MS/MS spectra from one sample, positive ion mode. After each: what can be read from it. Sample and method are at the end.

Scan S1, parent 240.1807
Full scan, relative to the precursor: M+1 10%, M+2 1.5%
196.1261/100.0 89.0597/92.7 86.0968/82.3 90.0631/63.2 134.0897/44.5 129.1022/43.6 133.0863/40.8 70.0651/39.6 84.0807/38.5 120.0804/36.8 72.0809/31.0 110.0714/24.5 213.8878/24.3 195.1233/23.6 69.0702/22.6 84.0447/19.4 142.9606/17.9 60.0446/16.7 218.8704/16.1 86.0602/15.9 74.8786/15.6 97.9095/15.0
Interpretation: Composition C10H26NO5+; not identified further. Class: Organooxygen compounds. A better scan would help confirm this. Estimated probability 0.95. Retention 2.7 min. Energy setting: 30.
Fragment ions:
- 69.0702 = C5H9+
- 89.0597 = C4H9O2+
- 195.1233 = C8H19O5+ loss of C2H7N

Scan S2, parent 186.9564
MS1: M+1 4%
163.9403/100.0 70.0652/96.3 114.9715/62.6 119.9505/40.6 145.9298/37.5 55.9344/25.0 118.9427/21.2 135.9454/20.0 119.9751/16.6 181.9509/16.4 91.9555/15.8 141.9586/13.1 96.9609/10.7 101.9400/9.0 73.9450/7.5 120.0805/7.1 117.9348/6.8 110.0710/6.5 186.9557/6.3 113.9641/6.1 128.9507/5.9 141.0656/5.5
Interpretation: Likely inorganic or metal-containing ion. Estimated probability 0.80. Retention 2.7 min. Energy setting: 30.

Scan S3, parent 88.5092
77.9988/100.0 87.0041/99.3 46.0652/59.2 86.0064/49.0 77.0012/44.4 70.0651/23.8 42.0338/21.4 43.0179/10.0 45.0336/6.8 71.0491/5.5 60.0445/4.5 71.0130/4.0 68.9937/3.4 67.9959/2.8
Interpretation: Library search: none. No confident formula. The spectrum may be mixed. Retention 2.7 min. Energy setting: 30.

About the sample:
Species: Lacticaseibacillus casei
Acquired on: Thermo Orbitrap Exploris 120
This injection: time: 2 hours; material: bacterial cells; method: positive ion mode, reversed phase; medium: MRS; treatment: hydrogen peroxide oxidative stress; genotype: wild type; dose: 1.5 mM
Study: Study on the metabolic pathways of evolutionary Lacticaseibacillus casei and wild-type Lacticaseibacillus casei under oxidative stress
